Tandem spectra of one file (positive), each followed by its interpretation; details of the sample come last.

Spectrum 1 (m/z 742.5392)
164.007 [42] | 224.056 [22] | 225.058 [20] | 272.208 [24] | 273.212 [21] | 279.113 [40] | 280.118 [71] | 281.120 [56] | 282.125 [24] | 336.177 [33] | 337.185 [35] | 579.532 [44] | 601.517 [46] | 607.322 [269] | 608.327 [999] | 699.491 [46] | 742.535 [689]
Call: Ion formula probably C39H78NNaO8P+. A better scan would help confirm this. Much of the strong signal is not assigned to this ion. Retention 7.3 min.

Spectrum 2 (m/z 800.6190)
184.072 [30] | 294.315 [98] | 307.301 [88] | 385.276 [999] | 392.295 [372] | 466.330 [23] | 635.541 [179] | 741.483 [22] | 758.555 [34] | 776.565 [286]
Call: Ion C45H87NO8P+, likely [M+H]+ of C45H86NO8P; structure open. Class: Glycerophospholipids. A better scan would help confirm this. (p = 0.88). Retention 7.0 min.
Assigned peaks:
392.295 C27H38NO+
307.301 C21H39O+
294.315 C20H40N+

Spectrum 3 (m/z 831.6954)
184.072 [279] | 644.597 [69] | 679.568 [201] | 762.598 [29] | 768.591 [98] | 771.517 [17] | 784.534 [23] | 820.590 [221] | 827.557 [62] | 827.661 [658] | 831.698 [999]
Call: Ion formula probably C47H96N2O7P+. Retention 7.4 min.

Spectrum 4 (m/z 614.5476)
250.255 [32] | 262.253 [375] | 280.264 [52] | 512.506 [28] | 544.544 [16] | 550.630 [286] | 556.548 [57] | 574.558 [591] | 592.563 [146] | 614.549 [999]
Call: Tentatively the lipid Cer 38:2;O2 (C38H73NO3, [M+Na]+). (p = 0.67). Retention 7.5 min.
Assigned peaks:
614.549 C38H73NNaO3+ precursor
574.558 C38H72NO2+ loss of HNaO
512.506 C32H66NO3+
280.264 C18H34NO+
262.253 C18H32N+

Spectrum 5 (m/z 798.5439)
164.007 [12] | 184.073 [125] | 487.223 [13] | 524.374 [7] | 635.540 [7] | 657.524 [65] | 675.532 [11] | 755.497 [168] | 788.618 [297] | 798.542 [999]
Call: Composition C45H78NNaO7P+; not identified further. Class: Glycerophospholipids. Another ion of the same compound would help confirm this. (p = 0.95). Retention 7.1 min.
Assigned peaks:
798.542 C45H78NNaO7P+ precursor
755.497 C43H73NaO7P+ loss of C2H5N
487.223 C25H37NaO6P+
164.007 C2H8NNaO4P+

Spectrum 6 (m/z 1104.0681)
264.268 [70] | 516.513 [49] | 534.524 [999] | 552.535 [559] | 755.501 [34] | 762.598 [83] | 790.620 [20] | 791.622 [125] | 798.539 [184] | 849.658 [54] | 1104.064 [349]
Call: Ion formula probably C70H139N2O6+. Much of the strong signal is not assigned to this ion. Retention 7.1 min.

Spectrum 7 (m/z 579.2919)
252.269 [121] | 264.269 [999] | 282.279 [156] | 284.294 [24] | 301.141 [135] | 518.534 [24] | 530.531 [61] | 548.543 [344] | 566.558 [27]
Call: Ion formula probably C32H44NaO8+. A better scan would help confirm this. Much of the strong signal is not assigned to this ion. Retention 7.4 min.

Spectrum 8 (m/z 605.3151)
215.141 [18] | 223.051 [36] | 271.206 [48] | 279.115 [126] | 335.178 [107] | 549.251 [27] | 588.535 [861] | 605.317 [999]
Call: Composition C33H51O6P2+; not identified further. Retention 7.4 min.

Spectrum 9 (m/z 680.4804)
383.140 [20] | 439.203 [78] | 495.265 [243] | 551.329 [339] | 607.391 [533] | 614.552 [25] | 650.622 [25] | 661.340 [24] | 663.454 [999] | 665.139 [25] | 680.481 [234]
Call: [M+NH4]+ of C42H63O4P; best candidate, uncertain: Tris(2,4-di-tert-butylphenyl)phosphate, CC(C)(C)c1ccc(OP(=O)(Oc2ccc(C(C)(C)C)cc2C(C)(C)C)Oc2ccc(C(C)(C)C)cc2C(C)(C)C)c(C(C)(C)C)c1. Class: Organic phosphoric acids and derivatives. (p = 0.53). Retention 7.5 min.
Assigned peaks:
680.481 C42H67NO4P+ precursor
663.454 C42H64O4P+ loss of NH3
607.391 C38H56O4P+ loss of C4H11N
551.329 C34H48O4P+
495.265 C30H40O4P+
439.203 C26H32O4P+
Possible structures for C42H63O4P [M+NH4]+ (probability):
Tris(2,4-di-tert-butylphenyl)phosphate, CC(C)(C)c1ccc(OP(=O)(Oc2ccc(C(C)(C)C)cc2C(C)(C)C)Oc2ccc(C(C)(C)C)cc2C(C)(C)C)c(C(C)(C)C)c1 (0.53)
tris(3,5-ditert-butylphenyl) phosphate, CC(C)(C)c1cc(OP(=O)(Oc2cc(C(C)(C)C)cc(C(C)(C)C)c2)Oc2cc(C(C)(C)C)cc(C(C)(C)C)c2)cc(C(C)(C)C)c1 (0.04)
none of these (0.43)

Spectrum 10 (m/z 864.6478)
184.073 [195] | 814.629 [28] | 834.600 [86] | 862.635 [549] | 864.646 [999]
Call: Ion formula probably C50H91NO8P+. A better scan would help confirm this. Retention 7.3 min.

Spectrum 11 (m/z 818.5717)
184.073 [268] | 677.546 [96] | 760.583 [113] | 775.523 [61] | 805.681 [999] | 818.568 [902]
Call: Ion formula probably C45H82NNaO8P+. Retention 7.3 min.

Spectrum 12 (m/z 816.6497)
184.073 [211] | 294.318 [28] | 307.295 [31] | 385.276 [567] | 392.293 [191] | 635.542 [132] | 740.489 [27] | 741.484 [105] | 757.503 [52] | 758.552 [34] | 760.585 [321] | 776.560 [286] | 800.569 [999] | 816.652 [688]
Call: Composition C46H91NO8P+; not identified further. Retention 7.0 min.

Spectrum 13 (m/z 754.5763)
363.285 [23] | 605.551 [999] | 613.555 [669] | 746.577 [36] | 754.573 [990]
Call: Ion formula probably C43H81NO7P+. (p = 0.65). Retention 7.3 min.
Assigned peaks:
754.573 C43H81NO7P+ precursor
613.555 C41H73O3+
605.551 C39H73O4+

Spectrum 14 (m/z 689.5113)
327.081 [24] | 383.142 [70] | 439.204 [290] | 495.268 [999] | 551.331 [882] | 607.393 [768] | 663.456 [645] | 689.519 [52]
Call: Ion formula probably C43H70NaO5+. Another ion of the same compound would help confirm this. Much of the strong signal is not assigned to this ion. Retention 7.6 min.

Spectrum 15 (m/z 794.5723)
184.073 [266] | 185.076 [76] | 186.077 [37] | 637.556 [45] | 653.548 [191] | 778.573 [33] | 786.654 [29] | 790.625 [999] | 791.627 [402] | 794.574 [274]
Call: Ion formula probably C45H81NO8P+. Much of the strong signal is not assigned to this ion. Retention 7.2 min.

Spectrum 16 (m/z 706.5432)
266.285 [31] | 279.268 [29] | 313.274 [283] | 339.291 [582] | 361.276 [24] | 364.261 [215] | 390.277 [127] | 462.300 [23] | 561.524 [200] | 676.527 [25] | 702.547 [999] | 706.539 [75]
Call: Composition C45H72NO5+; not identified further. Class: Glycerolipids. A better scan would help confirm this. (p = 0.93). Retention 7.0 min.
Assigned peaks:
706.539 C45H72NO5+ precursor
390.277 C27H36NO+
364.261 C25H34NO+
339.291 C21H39O3+
313.274 C19H37O3+

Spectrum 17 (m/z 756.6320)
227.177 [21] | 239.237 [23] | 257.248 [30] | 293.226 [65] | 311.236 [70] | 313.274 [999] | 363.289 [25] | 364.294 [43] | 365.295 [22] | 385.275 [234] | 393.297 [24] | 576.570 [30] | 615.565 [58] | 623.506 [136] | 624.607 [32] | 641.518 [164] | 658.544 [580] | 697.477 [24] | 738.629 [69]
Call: Probably HexCer 38:1;O2, C44H85NO8, as [M+H]+. (p = 0.76). Retention 7.4 min.
Assigned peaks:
658.544 C41H72NO5+ loss of C3H14O3
385.275 C25H37O3+
313.274 C19H37O3+
311.236 C22H31O+
293.226 C22H29+

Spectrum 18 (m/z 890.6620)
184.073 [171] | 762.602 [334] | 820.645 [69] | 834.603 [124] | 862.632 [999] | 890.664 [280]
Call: Ion formula probably C52H93NO8P+. A better scan would help confirm this. (p = 0.67). Retention 7.1 min.
Assigned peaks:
890.664 C52H93NO8P+ precursor
862.632 C50H89NO8P+ loss of C2H4
834.603 C48H85NO8P+ loss of C4H8
184.073 C5H15NO4P+

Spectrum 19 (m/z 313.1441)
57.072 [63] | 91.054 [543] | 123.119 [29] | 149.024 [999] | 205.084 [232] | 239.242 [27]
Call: [M+H]+ of C19H20O4; probably Benzyl butyl phthalate, CCCCOC(=O)c1ccccc1C(=O)OCc1ccccc1 or a near isomer. Class: Benzene and substituted derivatives. (p = 0.81). Retention 7.5 min.
Assigned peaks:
149.024 C8H5O3+
91.054 C7H7+
Possible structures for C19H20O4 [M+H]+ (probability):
Benzyl butyl phthalate, CCCCOC(=O)c1ccccc1C(=O)OCc1ccccc1 (0.45)
none of these (0.55)

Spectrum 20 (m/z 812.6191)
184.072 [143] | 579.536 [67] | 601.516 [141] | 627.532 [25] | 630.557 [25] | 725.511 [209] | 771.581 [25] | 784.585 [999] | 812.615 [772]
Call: Ion C46H87NO8P+, likely [M+H]+ of C46H86NO8P; structure open. Class: Glycerophospholipids. (p = 0.86). Retention 7.1 min.
Assigned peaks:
812.615 C46H87NO8P+ precursor
784.585 C44H83NO8P+ loss of C2H4
725.511 C41H74O8P+ loss of C5H13N
601.516 C39H69O4+
579.536 C37H71O4+
184.072 C5H15NO4P+

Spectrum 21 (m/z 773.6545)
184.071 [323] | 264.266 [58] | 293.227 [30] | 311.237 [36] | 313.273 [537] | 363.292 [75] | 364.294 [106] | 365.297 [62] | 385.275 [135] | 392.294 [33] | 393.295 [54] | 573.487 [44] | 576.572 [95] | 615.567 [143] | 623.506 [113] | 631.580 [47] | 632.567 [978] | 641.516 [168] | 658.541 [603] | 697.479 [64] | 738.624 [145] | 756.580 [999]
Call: Ion formula probably C44H90N2O6P+. Retention 7.4 min.

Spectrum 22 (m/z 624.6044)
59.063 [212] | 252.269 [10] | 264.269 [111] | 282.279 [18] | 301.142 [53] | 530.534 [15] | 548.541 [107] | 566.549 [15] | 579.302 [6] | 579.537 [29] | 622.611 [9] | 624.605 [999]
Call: Reads as inorganic or metal-containing ion. A better scan would help confirm this. (p = 0.78). Retention 7.4 min.

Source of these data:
This injection: run type: pooled QC
Data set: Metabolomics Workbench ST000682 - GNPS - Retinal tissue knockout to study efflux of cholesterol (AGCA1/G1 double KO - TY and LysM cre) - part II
Keywords: Metabolomics Workbench, ST000682, MS analysis
